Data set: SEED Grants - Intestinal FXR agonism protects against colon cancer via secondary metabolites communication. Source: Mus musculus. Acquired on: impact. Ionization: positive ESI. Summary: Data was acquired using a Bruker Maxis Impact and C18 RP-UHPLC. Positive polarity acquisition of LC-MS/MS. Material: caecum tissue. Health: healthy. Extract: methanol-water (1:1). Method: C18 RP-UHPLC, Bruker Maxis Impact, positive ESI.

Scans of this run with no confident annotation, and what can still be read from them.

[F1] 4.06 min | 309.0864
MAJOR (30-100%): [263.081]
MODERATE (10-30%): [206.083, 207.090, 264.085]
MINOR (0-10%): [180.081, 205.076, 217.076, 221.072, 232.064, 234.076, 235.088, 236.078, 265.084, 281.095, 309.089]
[M+H]+ of C17H12N2O4, probably Flazin, O=C(O)c1cc2c([nH]c3ccccc32)c(-c2ccc(CO)o2)n1. Class: Harmala alkaloids. Estimated probability 0.81.
Candidates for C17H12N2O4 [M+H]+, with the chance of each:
- Flazin, O=C(O)c1cc2c([nH]c3ccccc32)c(-c2ccc(CO)o2)n1 (81%)
- none of these (19%)
Assigned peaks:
- 309.089: precursor
- 263.081: C16H11N2O2+ (CH2O2 lost)
- 206.083: C14H10N2+•
- 205.076: C14H9N2+ (C3H4O4 lost)

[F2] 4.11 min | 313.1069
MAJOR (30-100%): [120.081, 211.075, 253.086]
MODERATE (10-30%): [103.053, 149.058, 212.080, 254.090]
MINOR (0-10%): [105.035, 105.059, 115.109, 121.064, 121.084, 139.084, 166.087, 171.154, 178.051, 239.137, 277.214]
Losses from the precursor: C2H4O2 to 253.086. By mass alone: 120.081 C8H10N+, 103.053 C8H7+. Often a marker: 120.081 (phenylalanine immonium); isomers are possible.

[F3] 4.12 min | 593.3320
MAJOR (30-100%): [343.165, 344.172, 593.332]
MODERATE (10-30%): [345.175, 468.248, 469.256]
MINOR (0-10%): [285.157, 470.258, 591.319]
Ion C33H45N4O6+, likely [M+H]+ of C33H44N4O6; structure open. Class: Tetrapyrroles and derivatives. Estimated probability 0.74.
Candidates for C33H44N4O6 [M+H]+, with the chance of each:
- CCC1=C(C)C(Cc2[nH]c(C=C3N=C(CC4NC(=O)C(C)C4CC)C(C)=C3CCC(=O)O)c(CCC(=O)O)c2C)NC1=O (in silico) (16%)
- none of these (84%)
Assigned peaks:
- 593.332: precursor
- 468.248: C26H34N3O5+ (C7H11NO lost)
- 344.172: C19H24N2O4+•
- 343.165: C19H23N2O4+

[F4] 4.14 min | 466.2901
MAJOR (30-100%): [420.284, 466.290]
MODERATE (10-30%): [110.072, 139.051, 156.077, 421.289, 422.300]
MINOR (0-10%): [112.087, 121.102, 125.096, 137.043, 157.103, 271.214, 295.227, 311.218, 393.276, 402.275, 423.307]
Tentative composition C24H40N3O6+. Estimated probability 0.69.
Assigned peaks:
- 466.290: precursor
- 422.300: C23H40N3O4+ (CO2 lost)
- 420.284: C23H38N3O4+ (CH2O2 lost)
- 402.275: C23H36N3O3+ (CH2O2 + H2O lost)
- 393.276: C22H37N2O4+ (C2H3NO2 lost)
- 311.218: C13H31N2O6+ (C11H9N lost)
- 295.227: C18H31O3+ (C6H9N3O3 lost)
- 156.077: C6H10N3O2+
- 139.051: C6H7N2O2+
- 125.096: C8H13O+
- 121.102: C9H13+
- 112.087: C5H10N3+
- 110.072: C5H8N3+

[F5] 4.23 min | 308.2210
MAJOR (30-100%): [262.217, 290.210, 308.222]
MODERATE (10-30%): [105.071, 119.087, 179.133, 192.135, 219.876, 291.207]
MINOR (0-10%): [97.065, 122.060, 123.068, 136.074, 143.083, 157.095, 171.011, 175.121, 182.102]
Ion C18H30NO3+, likely [M+H]+ of C18H29NO3; structure open.

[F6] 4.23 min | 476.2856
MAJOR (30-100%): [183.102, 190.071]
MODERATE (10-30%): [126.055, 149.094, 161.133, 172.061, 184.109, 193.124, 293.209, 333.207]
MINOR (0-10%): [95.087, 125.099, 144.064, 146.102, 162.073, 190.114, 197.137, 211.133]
By mass alone: 161.133 C12H17+.

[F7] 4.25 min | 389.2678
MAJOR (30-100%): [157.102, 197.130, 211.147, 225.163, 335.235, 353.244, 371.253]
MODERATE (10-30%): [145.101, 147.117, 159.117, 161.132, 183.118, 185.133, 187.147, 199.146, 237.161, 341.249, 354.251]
The ion is C24H37O4+. A better scan would help confirm this.

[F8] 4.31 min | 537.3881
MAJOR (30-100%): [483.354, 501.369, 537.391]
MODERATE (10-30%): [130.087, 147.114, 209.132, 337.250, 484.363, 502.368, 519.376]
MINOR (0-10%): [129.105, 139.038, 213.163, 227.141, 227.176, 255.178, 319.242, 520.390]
Tentatively Lys-CA, CC(CCC(=O)NC(CCCCN)C(=O)O)C1CCC2C3C(O)CC4CC(O)CCC4(C)C3CC(O)C12C (C30H52N2O6, [M+H]+). Class: Steroids and steroid derivatives. Estimated probability 0.54.
Candidates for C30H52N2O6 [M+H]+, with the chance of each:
- Lys-CA, CC(CCC(=O)NC(CCCCN)C(=O)O)C1CCC2C3C(O)CC4CC(O)CCC4(C)C3CC(O)C12C (54%)
- none of these (46%)
Assigned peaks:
- 537.391: precursor
- 519.376: C30H51N2O5+ (H2O lost)
- 501.369: C30H49N2O4+ (2 H2O lost)
- 484.363: C27H50NO6+ (C3H3N lost)
- 483.354: C27H49NO6+•
- 337.250: C19H33N2O3+
- 227.176: C12H23N2O2+
- 213.163: C16H21+
- 209.132: C16H17+

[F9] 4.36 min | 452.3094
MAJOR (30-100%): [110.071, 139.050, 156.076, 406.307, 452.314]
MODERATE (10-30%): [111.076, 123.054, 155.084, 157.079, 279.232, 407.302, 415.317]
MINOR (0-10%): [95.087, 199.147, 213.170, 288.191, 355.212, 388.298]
Tentative composition C24H42N3O5+. Estimated probability 0.54.
Assigned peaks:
- 452.314: precursor
- 406.307: C23H40N3O3+ (CH2O2 lost)
- 355.212: C17H29N3O5+•
- 288.191: C13H26N3O4+ (C11H16O lost)
- 279.232: C18H31O2+ (C6H11N3O3 lost)
- 199.147: C15H19+
- 156.076: C6H10N3O2+
- 139.050: C6H7N2O2+
- 123.054: C6H7N2O+
- 110.071: C5H8N3+

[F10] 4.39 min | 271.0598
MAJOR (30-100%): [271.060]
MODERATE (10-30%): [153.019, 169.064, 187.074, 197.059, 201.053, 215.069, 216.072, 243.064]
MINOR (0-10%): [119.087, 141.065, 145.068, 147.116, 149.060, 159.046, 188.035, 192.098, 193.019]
The ion is C15H11O5+.

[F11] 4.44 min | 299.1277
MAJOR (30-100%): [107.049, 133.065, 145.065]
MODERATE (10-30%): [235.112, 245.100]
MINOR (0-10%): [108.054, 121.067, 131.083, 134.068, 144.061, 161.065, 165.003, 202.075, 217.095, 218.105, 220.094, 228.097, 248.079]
Ion C18H19O4+, likely [M+H]+ of C18H18O4; structure open. Estimated probability 0.82.
Candidates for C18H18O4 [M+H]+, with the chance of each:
- Enterolactone, O=C1OCC(Cc2cccc(O)c2)C1Cc1cccc(O)c1 (28%)
- 3,4-bis[(4-hydroxyphenyl)methyl]oxolan-2-one, O=C1OCC(Cc2ccc(O)cc2)C1Cc1ccc(O)cc1 (8%)
- none of these (64%)
Assigned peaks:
- 235.112: C17H15O+ (CH2O2 + H2O lost)
- 145.065: C10H9O+ (C8H10O3 lost)
- 133.065: C9H9O+ (C9H10O3 lost)
- 107.049: C7H7O+ (C11H12O3 lost)

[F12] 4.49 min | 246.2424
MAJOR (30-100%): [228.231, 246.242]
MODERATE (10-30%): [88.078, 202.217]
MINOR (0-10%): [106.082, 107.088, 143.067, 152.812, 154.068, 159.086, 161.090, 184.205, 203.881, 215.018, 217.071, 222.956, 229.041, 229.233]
The ion is C14H32NO2+.

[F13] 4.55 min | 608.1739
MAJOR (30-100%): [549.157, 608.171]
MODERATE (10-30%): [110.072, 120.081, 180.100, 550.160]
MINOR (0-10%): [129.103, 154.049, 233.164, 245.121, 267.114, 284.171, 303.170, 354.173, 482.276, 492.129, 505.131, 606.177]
By mass alone: 129.103 C6H13N2O+, 120.081 C8H10N+. Often a marker: 120.081 (phenylalanine immonium); isomers are possible.

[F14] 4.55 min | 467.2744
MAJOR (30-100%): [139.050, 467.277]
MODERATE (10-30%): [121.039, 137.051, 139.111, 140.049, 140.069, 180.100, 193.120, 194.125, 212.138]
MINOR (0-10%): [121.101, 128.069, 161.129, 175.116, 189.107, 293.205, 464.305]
By mass alone: 139.050 C6H7N2O2+, 121.101 C9H13+.

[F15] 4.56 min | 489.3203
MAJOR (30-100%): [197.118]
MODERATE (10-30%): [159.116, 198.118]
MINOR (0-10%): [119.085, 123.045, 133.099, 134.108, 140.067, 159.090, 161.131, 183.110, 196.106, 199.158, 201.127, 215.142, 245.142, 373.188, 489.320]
The ion is C29H45O6+. A better scan would help confirm this. Estimated probability 0.98.
Candidates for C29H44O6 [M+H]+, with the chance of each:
- CC1(C)CCC2(C(=O)O)CCC3=C(CCC4C3(C)CCC3C4(C)CC(O)C(O)C3(C)C(=O)O)C2C1 (14%)
- none of these (86%)
Assigned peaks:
- 489.320: precursor
- 215.142: C15H19O+
- 201.127: C14H17O+
- 197.118: C11H17O3+
- 159.116: C12H15+
- 119.085: C9H11+

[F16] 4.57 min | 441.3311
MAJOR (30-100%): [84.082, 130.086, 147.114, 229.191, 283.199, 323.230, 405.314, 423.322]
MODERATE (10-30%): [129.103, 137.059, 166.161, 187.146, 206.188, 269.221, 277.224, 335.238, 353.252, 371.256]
Tentative composition C24H45N2O5+. A better scan would help confirm this.

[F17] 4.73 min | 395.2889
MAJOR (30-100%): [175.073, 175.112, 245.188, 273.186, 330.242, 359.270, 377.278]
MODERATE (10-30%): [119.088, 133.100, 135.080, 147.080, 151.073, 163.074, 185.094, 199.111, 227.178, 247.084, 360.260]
Tentative composition C22H39N2O4+. This spectrum alone may not be enough to confirm it.

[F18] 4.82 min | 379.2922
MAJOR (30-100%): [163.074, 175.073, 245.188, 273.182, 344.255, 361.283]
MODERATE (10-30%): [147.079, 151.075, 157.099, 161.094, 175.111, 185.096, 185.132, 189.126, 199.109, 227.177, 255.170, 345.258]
Tentative composition C22H39N2O3+.

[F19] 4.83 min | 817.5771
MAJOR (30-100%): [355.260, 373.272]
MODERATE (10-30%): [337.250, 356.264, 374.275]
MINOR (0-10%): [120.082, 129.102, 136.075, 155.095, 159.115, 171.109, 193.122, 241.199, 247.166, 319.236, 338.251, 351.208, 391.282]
The ion is C48H81O10+. A better scan would help confirm this.

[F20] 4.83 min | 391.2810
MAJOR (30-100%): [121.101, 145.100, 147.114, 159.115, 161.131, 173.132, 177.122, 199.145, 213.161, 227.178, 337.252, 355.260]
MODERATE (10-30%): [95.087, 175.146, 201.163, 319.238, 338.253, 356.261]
Tentative composition C22H40NaO4+. Estimated probability 0.77.
Assigned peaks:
- 173.132: C13H17+
- 121.101: C9H13+

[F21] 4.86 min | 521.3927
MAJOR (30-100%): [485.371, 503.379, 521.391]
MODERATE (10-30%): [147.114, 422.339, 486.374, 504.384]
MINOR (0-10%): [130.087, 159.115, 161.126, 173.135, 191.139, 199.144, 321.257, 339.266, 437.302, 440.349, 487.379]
Ion C30H53N2O5+, likely [M+H]+ of C30H52N2O5; structure open. Class: Steroids and steroid derivatives. A better scan would help confirm this. Estimated probability 0.72.
Candidates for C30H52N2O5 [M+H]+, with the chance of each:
- Lys-CDCA, CC(CCC(=O)NC(CCCCN)C(=O)O)C1CCC2C3C(O)CC4CC(O)CCC4(C)C3CCC12C (14%)
- Lys-DCA, CC(CCC(=O)NC(CCCCN)C(=O)O)C1CCC2C3CCC4CC(O)CCC4(C)C3CC(O)C12C (4%)
- CC(CCC(=O)NCCCCC(N)C(=O)O)C1CCC2C3C(O)CC4CC(O)CCC4(C)C3CCC12C (in silico) (4%)
- none of these (78%)
Assigned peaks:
- 521.391: precursor
- 485.371: C30H49N2O3+ (2 H2O lost)
- 437.302: C24H41N2O5+ (C6H12 lost)
- 191.139: C8H19N2O3+
- 130.087: C6H12NO2+

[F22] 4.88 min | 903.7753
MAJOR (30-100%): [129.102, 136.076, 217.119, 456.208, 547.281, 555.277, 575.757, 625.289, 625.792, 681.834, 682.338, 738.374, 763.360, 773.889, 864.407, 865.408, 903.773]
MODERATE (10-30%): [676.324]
By mass alone: 136.076 C8H10NO+, 129.102 C6H13N2O+. Often a marker: 136.076 (tyrosine immonium); isomers are possible.

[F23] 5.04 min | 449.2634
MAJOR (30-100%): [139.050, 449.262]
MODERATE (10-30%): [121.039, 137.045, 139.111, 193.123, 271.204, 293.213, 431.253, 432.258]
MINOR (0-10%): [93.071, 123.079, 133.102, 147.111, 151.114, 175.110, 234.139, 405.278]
Losses from the precursor: H2O to 431.253. By mass alone: 139.050 C6H7N2O2+, 133.102 C10H13+.

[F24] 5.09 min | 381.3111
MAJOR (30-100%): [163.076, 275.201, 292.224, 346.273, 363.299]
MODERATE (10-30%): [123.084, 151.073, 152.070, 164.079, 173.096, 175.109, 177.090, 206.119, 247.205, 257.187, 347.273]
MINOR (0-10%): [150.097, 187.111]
Tentative composition C22H41N2O3+. Estimated probability 0.55.
Assigned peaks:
- 363.299: C22H39N2O2+ (H2O lost)
- 346.273: C22H36NO2+ (H2O + NH3 lost)
- 257.187: C13H25N2O3+ (C9H16 lost)
- 247.205: C17H27O+ (C5H14N2O2 lost)
- 187.111: C13H15O+ (C9H26N2O2 lost)
- 177.090: C11H13O2+
- 173.096: C12H13O+
- 163.076: C10H11O2+
- 152.070: C8H10NO2+

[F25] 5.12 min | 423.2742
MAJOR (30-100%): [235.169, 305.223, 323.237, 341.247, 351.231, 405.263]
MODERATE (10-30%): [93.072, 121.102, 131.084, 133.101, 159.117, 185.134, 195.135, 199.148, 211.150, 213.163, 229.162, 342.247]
Tentative composition C24H39O6+.
